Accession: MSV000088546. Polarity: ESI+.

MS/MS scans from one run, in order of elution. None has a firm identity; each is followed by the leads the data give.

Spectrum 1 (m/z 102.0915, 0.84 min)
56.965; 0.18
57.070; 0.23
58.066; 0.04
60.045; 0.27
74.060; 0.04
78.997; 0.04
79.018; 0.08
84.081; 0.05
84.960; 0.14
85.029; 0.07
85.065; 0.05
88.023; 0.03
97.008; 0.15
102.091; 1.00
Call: Composition C5H12NO+; not identified further.

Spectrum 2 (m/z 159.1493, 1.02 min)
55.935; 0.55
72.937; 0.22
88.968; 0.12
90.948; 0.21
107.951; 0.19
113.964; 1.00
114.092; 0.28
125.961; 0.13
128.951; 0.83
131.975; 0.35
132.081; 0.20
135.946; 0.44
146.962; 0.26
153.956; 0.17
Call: Reads as inorganic or metal-containing ion.

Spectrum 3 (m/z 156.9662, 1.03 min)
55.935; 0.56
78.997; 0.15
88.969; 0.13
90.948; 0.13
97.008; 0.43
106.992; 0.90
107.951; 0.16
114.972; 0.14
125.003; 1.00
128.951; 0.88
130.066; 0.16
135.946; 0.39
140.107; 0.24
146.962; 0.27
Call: Reads as inorganic or metal-containing ion.

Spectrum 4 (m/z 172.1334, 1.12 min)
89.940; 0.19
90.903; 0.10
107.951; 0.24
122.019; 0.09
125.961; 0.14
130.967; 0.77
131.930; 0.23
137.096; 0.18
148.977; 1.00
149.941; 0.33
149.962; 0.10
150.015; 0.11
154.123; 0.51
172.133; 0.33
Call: Composition C9H18NO2+; not identified further. Much of the strong signal is not assigned to this ion.

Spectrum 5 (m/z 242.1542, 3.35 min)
59.053; 0.08
78.905; 0.07
79.913; 0.07
95.086; 0.09 (C7H11+)
97.065; 0.11 (C6H9O+)
123.081; 0.13 (C8H11O+)
131.841; 0.07
154.100; 0.07
159.969; 0.08
166.070; 0.08
167.086; 1.00 (C13H11+)
168.089; 0.16
213.939; 0.09
226.180; 0.17
Call: Best ion formula, uncertain: C16H20NO+.

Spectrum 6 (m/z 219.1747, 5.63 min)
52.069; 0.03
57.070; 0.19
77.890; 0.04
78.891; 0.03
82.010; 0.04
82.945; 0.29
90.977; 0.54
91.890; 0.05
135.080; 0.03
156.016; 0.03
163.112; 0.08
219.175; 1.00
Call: Best ion formula, uncertain: C15H23O+.

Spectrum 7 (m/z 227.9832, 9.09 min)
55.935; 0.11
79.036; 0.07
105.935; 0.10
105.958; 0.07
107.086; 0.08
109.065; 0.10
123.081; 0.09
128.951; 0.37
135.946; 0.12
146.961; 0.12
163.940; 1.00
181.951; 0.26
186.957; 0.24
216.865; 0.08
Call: Reads as inorganic or metal-containing ion.

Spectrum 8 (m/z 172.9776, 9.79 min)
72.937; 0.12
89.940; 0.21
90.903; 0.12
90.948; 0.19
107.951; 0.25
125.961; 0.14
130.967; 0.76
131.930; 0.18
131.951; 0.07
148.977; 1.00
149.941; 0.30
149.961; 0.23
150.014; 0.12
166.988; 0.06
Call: Reads as inorganic or metal-containing ion.
